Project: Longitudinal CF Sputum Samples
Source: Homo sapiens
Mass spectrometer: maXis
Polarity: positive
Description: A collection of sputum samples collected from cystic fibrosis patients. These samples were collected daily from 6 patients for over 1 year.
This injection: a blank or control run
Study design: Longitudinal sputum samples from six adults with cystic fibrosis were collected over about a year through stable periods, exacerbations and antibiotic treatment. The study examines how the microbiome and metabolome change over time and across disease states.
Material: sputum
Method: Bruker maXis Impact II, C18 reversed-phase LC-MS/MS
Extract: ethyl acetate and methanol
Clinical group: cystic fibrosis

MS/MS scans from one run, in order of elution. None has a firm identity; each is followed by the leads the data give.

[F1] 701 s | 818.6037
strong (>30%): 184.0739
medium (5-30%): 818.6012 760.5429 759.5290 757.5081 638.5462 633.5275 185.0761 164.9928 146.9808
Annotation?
Likely formula C48H84NO7P ([M+H]+, ion C48H85NO7P+). Class: Glycerophospholipids.
Peak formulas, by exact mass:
- m/z 818.6012 C48H85NO7P+ (precursor)
- m/z 759.5290 C45H76O7P+ (C3H9N lost)
- m/z 633.5275 C43H69O3+
- m/z 164.9928 C4H6O5P+

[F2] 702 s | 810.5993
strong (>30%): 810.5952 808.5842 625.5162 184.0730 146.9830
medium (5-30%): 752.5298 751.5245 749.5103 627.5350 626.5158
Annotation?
Likely the lipid PC 38:4 (C46H84NO8P, [M+H]+).
Peak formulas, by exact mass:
- m/z 810.5952 C46H85NO8P+ (precursor)
- m/z 751.5245 C43H76O8P+ (C3H9N lost)
- m/z 627.5350 C41H71O4+

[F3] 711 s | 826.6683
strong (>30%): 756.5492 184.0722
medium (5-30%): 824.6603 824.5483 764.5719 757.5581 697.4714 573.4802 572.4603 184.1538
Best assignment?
Tentatively the lipid PC O-40:3 (C48H92NO7P, [M+H]+).

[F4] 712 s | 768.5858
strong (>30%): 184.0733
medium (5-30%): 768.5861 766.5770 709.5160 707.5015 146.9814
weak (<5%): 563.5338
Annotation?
Best ion formula, uncertain: C42H84NNaO7P+. Class: Glycerophospholipids. This scan alone may not settle the call.
Peak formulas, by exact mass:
- m/z 768.5861 C42H84NNaO7P+ (precursor)
- m/z 709.5160 C39H75NaO7P+ (C3H9N lost)

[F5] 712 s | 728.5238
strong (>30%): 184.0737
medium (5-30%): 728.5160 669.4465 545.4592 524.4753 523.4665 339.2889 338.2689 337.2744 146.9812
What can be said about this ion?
Likely formula C40H74NO8P ([M+H]+, ion C40H75NO8P+). Class: Glycerophospholipids.
Peak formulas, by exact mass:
- m/z 728.5160 C40H75NO8P+ (precursor)
- m/z 669.4465 C37H66O8P+ (C3H9N lost)
- m/z 339.2889 C21H39O3+
- m/z 338.2689 C20H36NO3+
- m/z 337.2744 C21H37O3+

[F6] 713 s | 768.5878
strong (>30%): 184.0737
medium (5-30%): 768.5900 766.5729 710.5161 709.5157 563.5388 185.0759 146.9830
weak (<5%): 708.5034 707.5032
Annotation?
Best ion formula, uncertain: C42H84NNaO7P+. Class: Glycerophospholipids. This scan alone may not settle the call.
Peak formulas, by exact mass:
- m/z 768.5900 C42H84NNaO7P+ (precursor)
- m/z 709.5157 C39H75NaO7P+ (C3H9N lost)

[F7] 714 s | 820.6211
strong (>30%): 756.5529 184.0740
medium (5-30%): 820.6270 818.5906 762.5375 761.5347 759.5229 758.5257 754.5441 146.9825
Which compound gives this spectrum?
Likely the lipid PC O-40:6 (C48H86NO7P, [M+H]+).
Peak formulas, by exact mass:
- m/z 820.6270 C48H87NO7P+ (precursor)
- m/z 762.5375 C44H77NO7P+ (C4H10 lost)

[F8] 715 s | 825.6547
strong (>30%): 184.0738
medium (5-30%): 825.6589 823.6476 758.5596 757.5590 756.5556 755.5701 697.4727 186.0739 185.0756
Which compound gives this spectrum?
Tentatively the lipid PC O-40:4 (C48H90NO7P, [M+H]+). The selected precursor is its M+1 isotope peak.

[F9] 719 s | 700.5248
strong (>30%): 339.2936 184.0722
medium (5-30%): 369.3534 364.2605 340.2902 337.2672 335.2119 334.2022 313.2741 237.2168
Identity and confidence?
Best ion formula, uncertain: C39H75NO7P+. Class: Glycerophospholipids.
Peak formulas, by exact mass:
- m/z 369.3534 C27H45+
- m/z 334.2022 C19H28NO4+
- m/z 313.2741 C19H37O3+

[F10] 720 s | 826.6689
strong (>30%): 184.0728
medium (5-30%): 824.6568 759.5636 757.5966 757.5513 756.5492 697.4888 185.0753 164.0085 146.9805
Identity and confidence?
Tentatively the lipid PC O-40:3 (C48H92NO7P, [M+H]+).

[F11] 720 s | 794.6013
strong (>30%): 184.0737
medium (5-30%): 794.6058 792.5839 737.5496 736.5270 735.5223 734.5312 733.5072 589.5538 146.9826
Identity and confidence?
Likely the lipid PC O-38:5 (C46H84NO7P, [M+H]+).
Peak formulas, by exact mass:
- m/z 794.6058 C46H85NO7P+ (precursor)
- m/z 737.5496 C43H78O7P+ (C3H7N lost)
- m/z 589.5538 C39H73O3+

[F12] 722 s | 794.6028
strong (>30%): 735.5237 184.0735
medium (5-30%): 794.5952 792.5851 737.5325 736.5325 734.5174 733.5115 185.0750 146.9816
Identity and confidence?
Tentatively the lipid PC O-38:5 (C46H84NO7P, [M+H]+). This scan alone may not settle the call.
Peak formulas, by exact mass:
- m/z 794.5952 C46H85NO7P+ (precursor)
- m/z 736.5325 C42H75NO7P+ (C4H10 lost)
- m/z 735.5237 C43H76O7P+ (C3H9N lost)

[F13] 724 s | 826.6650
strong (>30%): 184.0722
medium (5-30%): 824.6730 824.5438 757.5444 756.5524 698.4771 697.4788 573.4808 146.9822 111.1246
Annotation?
Tentatively the lipid PC O-40:3 (C48H92NO7P, [M+H]+).
Peak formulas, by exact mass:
- m/z 573.4808 C37H65O4+

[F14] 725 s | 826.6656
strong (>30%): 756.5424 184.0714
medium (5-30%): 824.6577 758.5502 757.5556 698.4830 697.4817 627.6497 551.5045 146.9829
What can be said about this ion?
Tentatively the lipid PC O-40:3 (C48H92NO7P, [M+H]+).
Peak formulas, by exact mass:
- m/z 551.5045 C35H67O4+

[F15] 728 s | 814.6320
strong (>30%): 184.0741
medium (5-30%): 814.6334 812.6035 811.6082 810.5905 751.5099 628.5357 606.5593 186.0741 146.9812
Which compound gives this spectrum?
Likely the lipid PC 38:2 (C46H88NO8P, [M+H]+).
Peak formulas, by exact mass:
- m/z 814.6334 C46H89NO8P+ (precursor)
- m/z 628.5357 C37H75NO4P+
- m/z 606.5593 C35H77NO4P+
- m/z 186.0741 C8H12NO4+

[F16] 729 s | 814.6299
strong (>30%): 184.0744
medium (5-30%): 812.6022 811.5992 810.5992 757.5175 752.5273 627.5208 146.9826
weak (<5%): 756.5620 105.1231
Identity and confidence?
Likely the lipid PC 38:2 (C46H88NO8P, [M+H]+).

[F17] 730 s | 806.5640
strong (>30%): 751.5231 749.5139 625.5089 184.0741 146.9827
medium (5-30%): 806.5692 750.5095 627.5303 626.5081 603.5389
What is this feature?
Tentatively the lipid PC 38:6 (C46H80NO8P, [M+H]+).
Peak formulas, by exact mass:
- m/z 806.5692 C46H81NO8P+ (precursor)
- m/z 751.5231 C43H76O8P+ (C3H5N lost)
- m/z 750.5095 C42H73NO8P+ (C4H8 lost)
- m/z 749.5139 C43H74O8P+ (C3H7N lost)

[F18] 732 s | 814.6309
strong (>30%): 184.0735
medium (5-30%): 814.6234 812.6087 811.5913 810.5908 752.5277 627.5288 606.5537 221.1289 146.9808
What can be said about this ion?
Likely the lipid PC 38:2 (C46H88NO8P, [M+H]+).
Peak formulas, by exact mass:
- m/z 814.6234 C46H89NO8P+ (precursor)
- m/z 606.5537 C35H77NO4P+
- m/z 221.1289 C10H22O3P+

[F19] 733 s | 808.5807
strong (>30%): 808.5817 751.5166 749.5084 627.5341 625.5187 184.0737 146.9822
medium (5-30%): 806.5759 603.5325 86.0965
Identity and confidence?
Likely the lipid PC 38:5 (C46H82NO8P, [M+H]+). This scan alone may not settle the call.
Peak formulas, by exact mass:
- m/z 749.5084 C43H74O8P+ (C3H9N lost)
- m/z 627.5341 C41H71O4+
- m/z 603.5325 C39H71O4+
- m/z 86.0965 C5H12N+

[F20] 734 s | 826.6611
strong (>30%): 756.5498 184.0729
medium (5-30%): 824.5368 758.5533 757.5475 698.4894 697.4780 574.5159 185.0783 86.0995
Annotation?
Best ion formula, uncertain: C48H93NO7P+. This scan alone may not settle the call. Much of the strong signal is not assigned to this ion.

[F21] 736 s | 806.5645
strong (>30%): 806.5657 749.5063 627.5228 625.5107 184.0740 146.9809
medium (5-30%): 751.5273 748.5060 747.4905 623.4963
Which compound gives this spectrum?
Best ion formula, uncertain: C46H81NO8P+. Class: Glycerophospholipids.
Peak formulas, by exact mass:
- m/z 806.5657 C46H81NO8P+ (precursor)
- m/z 751.5273 C43H76O8P+ (C3H5N lost)
- m/z 749.5063 C43H74O8P+ (C3H7N lost)
- m/z 747.4905 C43H72O8P+ (C3H9N lost)

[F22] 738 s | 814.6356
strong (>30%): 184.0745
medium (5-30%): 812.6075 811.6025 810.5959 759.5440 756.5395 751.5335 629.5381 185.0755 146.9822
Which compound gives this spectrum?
Likely the lipid PC 38:2 (C46H88NO8P, [M+H]+). This scan alone may not settle the call.

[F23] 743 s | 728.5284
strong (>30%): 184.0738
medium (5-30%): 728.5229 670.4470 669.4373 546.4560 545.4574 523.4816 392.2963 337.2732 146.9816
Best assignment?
Likely formula C40H74NO8P ([M+H]+, ion C40H75NO8P+). Class: Glycerophospholipids. This scan alone may not settle the call.
Peak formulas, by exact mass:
- m/z 728.5229 C40H75NO8P+ (precursor)
- m/z 670.4470 C36H65NO8P+ (C4H10 lost)
- m/z 545.4574 C35H61O4+
- m/z 523.4816 C37H63O+
- m/z 337.2732 C21H37O3+

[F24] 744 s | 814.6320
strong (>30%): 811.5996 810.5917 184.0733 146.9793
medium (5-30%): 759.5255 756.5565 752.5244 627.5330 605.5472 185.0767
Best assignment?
Best ion formula, uncertain: C46H89NO8P+.

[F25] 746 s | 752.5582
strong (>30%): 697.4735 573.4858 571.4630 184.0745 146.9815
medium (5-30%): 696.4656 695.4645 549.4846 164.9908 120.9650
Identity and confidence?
Best ion formula, uncertain: C43H79NO7P+. This scan alone may not settle the call. Much of the strong signal is not assigned to this ion.

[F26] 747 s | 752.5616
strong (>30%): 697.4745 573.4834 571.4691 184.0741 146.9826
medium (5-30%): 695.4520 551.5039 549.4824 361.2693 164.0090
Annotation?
Best ion formula, uncertain: C43H79NO7P+. This scan alone may not settle the call.
Peak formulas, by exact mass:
- m/z 573.4834 C37H65O4+
- m/z 571.4691 C37H63O4+
- m/z 551.5039 C35H67O4+
- m/z 164.0090 C4H7NO4P+

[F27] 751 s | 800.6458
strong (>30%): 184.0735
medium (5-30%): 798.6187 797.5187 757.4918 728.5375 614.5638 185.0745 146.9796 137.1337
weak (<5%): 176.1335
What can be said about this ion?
Likely the lipid PC O-38:2 (C46H90NO7P, [M+H]+). This scan alone may not settle the call.
Peak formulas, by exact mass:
- m/z 614.5638 C37H77NO3P+

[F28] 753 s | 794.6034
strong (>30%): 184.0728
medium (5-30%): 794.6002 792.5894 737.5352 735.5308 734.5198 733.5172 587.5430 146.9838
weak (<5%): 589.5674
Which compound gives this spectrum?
Likely formula C46H84NO7P ([M+H]+, ion C46H85NO7P+). Class: Glycerophospholipids.
Peak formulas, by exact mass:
- m/z 794.6002 C46H85NO7P+ (precursor)
- m/z 735.5308 C43H76O7P+ (C3H9N lost)
- m/z 587.5430 C39H71O3+

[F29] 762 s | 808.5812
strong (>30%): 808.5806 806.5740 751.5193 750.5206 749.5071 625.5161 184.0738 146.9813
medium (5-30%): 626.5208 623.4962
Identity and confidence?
Composition C46H83NO8P+; not identified further. Class: Glycerophospholipids.
Peak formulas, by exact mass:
- m/z 751.5193 C43H76O8P+ (C3H7N lost)
- m/z 749.5071 C43H74O8P+ (C3H9N lost)
- m/z 626.5208 C37H73NO4P+

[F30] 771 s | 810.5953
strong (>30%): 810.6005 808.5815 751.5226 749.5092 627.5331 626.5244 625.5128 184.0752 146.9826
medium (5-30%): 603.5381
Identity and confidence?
Likely the lipid PC 38:4 (C46H84NO8P, [M+H]+).
Peak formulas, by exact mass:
- m/z 810.6005 C46H85NO8P+ (precursor)
- m/z 751.5226 C43H76O8P+ (C3H9N lost)
- m/z 627.5331 C41H71O4+
- m/z 603.5381 C39H71O4+

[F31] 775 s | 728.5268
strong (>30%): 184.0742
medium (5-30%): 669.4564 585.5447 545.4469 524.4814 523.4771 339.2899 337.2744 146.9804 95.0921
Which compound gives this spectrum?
Likely formula C40H74NO8P ([M+H]+, ion C40H75NO8P+). Class: Glycerophospholipids. This scan alone may not settle the call.
Peak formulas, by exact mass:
- m/z 585.5447 C36H73O5+
- m/z 524.4814 C36H62NO+
- m/z 339.2899 C21H39O3+
- m/z 337.2744 C21H37O3+

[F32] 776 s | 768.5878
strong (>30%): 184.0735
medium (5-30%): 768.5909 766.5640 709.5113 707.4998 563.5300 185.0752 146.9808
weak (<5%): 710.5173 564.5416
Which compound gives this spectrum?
Likely formula C44H82NO7P ([M+H]+, ion C44H83NO7P+). Class: Glycerophospholipids. This scan alone may not settle the call.
Peak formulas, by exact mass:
- m/z 768.5909 C44H83NO7P+ (precursor)
- m/z 709.5113 C41H74O7P+ (C3H9N lost)

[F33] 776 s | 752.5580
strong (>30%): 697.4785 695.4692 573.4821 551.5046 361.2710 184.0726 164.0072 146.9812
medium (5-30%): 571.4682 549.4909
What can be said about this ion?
Composition C43H79NO7P+; not identified further. Class: Glycerophospholipids. This scan alone may not settle the call.
Peak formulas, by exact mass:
- m/z 571.4682 C37H63O4+
- m/z 361.2710 C23H37O3+

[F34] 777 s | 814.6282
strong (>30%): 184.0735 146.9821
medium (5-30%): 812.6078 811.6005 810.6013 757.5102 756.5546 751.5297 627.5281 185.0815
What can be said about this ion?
Tentatively the lipid PC 38:2 (C46H88NO8P, [M+H]+).
Peak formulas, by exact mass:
- m/z 756.5546 C42H79NO8P+ (C4H10 lost)
- m/z 185.0815 C9H13O4+
